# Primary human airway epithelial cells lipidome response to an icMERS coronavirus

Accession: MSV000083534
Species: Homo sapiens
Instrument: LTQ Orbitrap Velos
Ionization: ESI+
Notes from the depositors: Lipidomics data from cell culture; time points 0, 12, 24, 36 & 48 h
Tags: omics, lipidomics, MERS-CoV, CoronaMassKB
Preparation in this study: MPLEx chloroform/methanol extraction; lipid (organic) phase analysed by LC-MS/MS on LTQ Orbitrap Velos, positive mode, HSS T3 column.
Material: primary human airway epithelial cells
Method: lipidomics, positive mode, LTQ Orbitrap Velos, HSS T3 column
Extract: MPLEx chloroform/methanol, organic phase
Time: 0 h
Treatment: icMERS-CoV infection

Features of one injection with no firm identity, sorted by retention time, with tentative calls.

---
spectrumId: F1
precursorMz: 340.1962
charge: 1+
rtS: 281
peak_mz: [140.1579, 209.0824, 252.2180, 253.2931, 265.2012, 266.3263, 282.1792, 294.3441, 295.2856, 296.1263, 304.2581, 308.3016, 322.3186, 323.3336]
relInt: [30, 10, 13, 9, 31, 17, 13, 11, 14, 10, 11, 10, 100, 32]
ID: Tentative composition C14H30NO8+. Another ion of the same compound would help confirm this. Some main peaks are unassigned, so the spectrum may be mixed.

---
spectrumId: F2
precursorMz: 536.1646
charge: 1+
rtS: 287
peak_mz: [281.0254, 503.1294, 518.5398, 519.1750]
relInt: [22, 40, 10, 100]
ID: Likely siloxane background ion. A better scan would help confirm this.

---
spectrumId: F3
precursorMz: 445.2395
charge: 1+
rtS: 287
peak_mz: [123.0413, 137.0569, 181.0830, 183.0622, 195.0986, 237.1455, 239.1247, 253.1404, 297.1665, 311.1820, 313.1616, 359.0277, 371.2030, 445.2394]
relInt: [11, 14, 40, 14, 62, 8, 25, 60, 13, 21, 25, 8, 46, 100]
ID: Tentative composition C20H38NaO9+.
Peak assignments: 445.2394 = C20H38NaO9+ precursor | 371.2030 = C17H32NaO7+ (loss of C3H6O2) | 313.1616 = C14H26NaO6+ | 311.1820 = C15H28NaO5+ | 297.1665 = C14H26NaO5+ | 253.1404 = C12H22NaO4+ | 239.1247 = C11H20NaO4+ | 237.1455 = C12H22NaO3+ | 195.0986 = C9H16NaO3+ | 183.0622 = C7H12NaO4+ | 181.0830 = C8H14NaO3+ | 137.0569 = C6H10NaO2+ | 123.0413 = C5H8NaO2+

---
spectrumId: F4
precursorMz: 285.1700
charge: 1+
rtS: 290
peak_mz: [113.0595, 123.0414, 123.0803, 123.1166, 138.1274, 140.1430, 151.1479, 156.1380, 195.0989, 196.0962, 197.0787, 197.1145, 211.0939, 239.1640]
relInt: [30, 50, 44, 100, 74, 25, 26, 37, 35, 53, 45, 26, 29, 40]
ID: Precursor loses CH2O2 to 239.1640, C6H10O5 to 123.1166. Small ions: 156.1380 C9H18NO+, 151.1479 C11H19+, 140.1430 C9H18N+, 138.1274 C9H16N+, 123.1166 C9H15+, 123.0803 C8H11O+, 113.0595 C6H9O2+.

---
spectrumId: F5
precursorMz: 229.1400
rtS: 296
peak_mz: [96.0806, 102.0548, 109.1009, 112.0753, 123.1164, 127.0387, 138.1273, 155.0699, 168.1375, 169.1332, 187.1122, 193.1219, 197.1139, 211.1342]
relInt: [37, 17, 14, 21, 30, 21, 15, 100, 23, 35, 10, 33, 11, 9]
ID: Precursor loses CH4O to 197.1139. Small ions: 138.1273 C9H16N+.

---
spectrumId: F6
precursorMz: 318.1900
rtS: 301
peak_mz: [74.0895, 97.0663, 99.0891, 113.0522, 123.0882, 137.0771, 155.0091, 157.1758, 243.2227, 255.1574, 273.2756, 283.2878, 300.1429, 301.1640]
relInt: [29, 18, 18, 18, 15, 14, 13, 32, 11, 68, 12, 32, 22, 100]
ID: Tentative composition C15H28NO6+. Some main peaks are unassigned, so the spectrum may be mixed.

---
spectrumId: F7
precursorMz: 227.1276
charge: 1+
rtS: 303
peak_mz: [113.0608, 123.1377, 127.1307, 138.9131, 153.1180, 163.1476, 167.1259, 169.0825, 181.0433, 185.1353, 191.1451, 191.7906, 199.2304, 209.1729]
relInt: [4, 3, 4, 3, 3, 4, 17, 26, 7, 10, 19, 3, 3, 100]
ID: Composition C12H19O4+; not identified further. A better scan would help confirm this. Some main peaks are unassigned, so the spectrum may be mixed.

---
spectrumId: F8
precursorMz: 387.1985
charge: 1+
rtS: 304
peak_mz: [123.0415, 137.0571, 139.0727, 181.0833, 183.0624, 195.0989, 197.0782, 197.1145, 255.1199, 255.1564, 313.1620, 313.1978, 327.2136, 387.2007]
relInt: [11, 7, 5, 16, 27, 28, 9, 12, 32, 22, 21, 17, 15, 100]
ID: C17H32NaO8+; most likely C17H32O8 as [M+Na]+. No structure assigned.
Peak assignments: 387.2007 = C17H32NaO8+ precursor | 313.1978 = C15H30NaO5+ (loss of C2H2O3) | 313.1620 = C14H26NaO6+ (loss of C3H6O2) | 255.1564 = C12H24NaO4+ | 255.1199 = C11H20NaO5+ | 197.1145 = C9H18NaO3+ | 197.0782 = C8H14NaO4+ | 195.0989 = C9H16NaO3+ | 183.0624 = C7H12NaO4+ | 181.0833 = C8H14NaO3+ | 139.0727 = C6H12NaO2+ | 137.0571 = C6H10NaO2+ | 123.0415 = C5H8NaO2+

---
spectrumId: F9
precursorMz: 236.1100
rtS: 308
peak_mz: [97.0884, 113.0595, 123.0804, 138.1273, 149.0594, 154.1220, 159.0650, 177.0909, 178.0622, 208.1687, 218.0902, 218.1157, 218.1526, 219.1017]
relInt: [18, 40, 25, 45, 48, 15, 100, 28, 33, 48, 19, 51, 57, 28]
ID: Small ions: 138.1273 C9H16N+, 123.0804 C8H11O+.

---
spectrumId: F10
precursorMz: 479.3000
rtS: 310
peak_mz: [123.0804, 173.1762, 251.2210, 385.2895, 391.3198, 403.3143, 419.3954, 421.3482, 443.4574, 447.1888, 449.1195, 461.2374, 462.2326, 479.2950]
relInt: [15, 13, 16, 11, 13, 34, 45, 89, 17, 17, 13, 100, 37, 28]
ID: Small ions: 173.1762 C8H21N4+, 123.0804 C8H11O+.

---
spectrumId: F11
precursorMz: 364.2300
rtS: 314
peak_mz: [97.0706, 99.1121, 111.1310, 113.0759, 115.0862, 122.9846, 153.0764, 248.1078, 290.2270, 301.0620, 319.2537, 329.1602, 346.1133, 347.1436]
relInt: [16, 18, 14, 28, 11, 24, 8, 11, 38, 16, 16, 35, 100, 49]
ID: Small ions: 115.0862 C5H11N2O+.

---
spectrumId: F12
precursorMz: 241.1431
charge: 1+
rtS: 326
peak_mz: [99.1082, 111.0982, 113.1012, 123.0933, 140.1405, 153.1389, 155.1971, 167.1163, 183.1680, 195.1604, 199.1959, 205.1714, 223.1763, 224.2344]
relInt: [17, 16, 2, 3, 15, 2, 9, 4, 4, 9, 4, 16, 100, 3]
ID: Tentative composition C13H21O4+. A better scan would help confirm this. Some main peaks are unassigned, so the spectrum may be mixed.

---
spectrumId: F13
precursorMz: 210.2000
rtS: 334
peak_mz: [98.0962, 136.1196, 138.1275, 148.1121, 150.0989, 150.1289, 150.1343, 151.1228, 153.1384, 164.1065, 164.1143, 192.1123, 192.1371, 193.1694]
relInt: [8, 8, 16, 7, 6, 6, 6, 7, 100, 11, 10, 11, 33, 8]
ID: Not annotated.

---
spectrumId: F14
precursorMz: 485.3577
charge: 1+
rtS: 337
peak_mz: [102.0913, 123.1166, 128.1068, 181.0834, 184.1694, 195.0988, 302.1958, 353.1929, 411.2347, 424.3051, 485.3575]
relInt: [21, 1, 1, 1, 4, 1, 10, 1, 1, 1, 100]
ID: Likely CC1(C)CC(OC(=O)CCC(=O)OC2CC(C)(C)N(CCO)C(C)(C)C2)CC(C)(C)N1CCO (C26H48N2O6, [M+H]+). Likely class: Piperidines.
Chance of each structure for C26H48N2O6 [M+H]+: CC1(C)CC(OC(=O)CCC(=O)OC2CC(C)(C)N(CCO)C(C)(C)C2)CC(C)(C)N1CCO 0.71 | CCON1C(C)(C)CC(OC(=O)CCC(=O)OC2CC(C)(C)N(OCC)C(C)(C)C2)CC1(C)C 0.04 | something else 0.25
Peak assignments: 485.3575 = C26H49N2O6+ precursor | 302.1958 = C15H28NO5+ | 184.1694 = C11H22NO+ | 128.1068 = C7H14NO+ | 123.1166 = C9H15+ | 102.0913 = C5H12NO+

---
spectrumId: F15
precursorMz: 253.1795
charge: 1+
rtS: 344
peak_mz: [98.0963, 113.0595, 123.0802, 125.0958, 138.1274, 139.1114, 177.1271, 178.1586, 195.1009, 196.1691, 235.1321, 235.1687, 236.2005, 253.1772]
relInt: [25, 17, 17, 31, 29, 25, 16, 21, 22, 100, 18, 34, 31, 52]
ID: C15H25O3+; most likely C15H24O3 as [M+H]+. No structure assigned.
Peak assignments: 253.1772 = C15H25O3+ precursor | 235.1687 = C15H23O2+ (loss of H2O) | 195.1009 = C11H15O3+ (loss of C4H10) | 177.1271 = C12H17O+ (loss of C3H8O2) | 139.1114 = C9H15O+ | 125.0958 = C8H13O+ | 123.0802 = C8H11O+ | 113.0595 = C6H9O2+

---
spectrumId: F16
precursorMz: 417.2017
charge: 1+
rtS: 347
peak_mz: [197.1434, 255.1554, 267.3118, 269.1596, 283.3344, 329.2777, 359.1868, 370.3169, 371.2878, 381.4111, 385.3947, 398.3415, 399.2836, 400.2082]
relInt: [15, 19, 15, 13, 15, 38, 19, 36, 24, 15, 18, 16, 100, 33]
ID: Tentative composition C22H29N2O6+. Another ion of the same compound would help confirm this. Some main peaks are unassigned, so the spectrum may be mixed.

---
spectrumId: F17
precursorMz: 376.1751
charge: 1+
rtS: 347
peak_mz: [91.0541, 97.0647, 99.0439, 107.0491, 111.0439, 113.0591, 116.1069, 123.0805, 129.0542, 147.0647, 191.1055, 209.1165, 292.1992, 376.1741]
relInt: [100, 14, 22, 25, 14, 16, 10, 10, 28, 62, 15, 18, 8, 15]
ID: C20H26NO6+; most likely C20H22O6 as [M+NH4]+. No structure assigned.
Peak assignments: 376.1741 = C20H26NO6+ precursor | 209.1165 = C12H17O3+ | 191.1055 = C12H15O2+ | 147.0647 = C6H11O4+ | 129.0542 = C6H9O3+ | 123.0805 = C8H11O+ | 113.0591 = C6H9O2+ | 111.0439 = C6H7O2+ | 107.0491 = C7H7O+ | 99.0439 = C5H7O2+ | 97.0647 = C6H9O+ | 91.0541 = C7H7+

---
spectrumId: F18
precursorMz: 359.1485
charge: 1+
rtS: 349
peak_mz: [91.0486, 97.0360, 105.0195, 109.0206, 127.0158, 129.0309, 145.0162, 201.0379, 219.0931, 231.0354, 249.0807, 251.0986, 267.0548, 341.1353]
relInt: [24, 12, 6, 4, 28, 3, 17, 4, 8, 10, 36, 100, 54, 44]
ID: Composition C20H23O6+; not identified further. Another ion of the same compound would help confirm this. Some main peaks are unassigned, so the spectrum may be mixed.

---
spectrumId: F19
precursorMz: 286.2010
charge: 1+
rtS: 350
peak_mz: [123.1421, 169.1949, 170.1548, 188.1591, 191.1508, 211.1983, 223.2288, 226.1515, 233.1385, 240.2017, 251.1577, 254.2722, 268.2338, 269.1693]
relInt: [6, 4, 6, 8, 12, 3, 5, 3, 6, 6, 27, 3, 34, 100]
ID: Tentative composition C15H28NO4+. Some main peaks are unassigned, so the spectrum may be mixed.

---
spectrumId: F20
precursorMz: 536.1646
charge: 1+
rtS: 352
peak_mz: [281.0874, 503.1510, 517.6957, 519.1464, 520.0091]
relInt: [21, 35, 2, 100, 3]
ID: Likely siloxane background ion. A better scan would help confirm this.

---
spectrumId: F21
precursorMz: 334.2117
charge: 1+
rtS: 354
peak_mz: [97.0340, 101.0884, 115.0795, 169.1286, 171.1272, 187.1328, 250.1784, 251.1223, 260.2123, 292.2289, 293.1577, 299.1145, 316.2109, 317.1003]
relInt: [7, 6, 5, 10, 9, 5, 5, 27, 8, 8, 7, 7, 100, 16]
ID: Tentative composition C18H28N3O3+. A better scan would help confirm this.

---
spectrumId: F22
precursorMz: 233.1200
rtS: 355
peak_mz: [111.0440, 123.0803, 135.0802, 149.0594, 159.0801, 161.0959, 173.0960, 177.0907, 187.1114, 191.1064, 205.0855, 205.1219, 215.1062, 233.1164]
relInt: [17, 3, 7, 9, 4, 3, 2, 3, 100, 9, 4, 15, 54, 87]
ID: Unassigned.

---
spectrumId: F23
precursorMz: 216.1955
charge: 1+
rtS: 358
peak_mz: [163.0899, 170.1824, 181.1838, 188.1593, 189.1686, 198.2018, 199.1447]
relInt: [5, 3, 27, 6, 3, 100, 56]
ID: Tentative composition C12H26NO2+. Some main peaks are unassigned, so the spectrum may be mixed.

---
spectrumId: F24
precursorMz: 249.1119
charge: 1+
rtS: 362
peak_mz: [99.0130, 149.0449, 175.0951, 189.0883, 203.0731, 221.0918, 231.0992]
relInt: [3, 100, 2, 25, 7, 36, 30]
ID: Composition C14H17O4+; not identified further. A better scan would help confirm this. Some main peaks are unassigned, so the spectrum may be mixed.

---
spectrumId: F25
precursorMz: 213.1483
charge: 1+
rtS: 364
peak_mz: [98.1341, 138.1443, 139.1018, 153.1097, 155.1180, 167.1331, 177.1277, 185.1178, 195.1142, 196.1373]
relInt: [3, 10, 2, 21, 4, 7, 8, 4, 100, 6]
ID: Composition C12H21O3+; not identified further. A better scan would help confirm this. Some main peaks are unassigned, so the spectrum may be mixed.

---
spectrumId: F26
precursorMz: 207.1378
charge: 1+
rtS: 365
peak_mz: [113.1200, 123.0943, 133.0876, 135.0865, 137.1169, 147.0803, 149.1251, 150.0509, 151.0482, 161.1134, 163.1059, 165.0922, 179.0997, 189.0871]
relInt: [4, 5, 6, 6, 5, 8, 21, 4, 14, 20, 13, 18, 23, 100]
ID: Tentative composition C13H19O2+. A better scan would help confirm this. Some main peaks are unassigned, so the spectrum may be mixed.

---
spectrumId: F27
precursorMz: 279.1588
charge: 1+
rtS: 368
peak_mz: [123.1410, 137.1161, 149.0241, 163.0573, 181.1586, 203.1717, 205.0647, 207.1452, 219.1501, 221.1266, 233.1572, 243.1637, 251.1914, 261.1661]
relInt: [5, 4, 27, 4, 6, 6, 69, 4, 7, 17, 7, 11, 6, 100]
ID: Composition C16H23O4+; not identified further. A better scan would help confirm this. Some main peaks are unassigned, so the spectrum may be mixed.

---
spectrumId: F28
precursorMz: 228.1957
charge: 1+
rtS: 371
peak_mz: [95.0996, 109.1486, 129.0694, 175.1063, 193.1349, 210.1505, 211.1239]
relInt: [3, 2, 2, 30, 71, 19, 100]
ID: Composition C13H26NO2+; not identified further. A better scan would help confirm this. Some main peaks are unassigned, so the spectrum may be mixed.

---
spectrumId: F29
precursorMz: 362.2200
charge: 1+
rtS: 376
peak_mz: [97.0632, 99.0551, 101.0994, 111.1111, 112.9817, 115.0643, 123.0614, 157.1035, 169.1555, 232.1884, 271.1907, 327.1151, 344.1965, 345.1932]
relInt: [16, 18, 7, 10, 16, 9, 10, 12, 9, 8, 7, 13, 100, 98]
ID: Precursor loses NH3 to 345.1932. Small ions: 99.0551 C4H7N2O+.
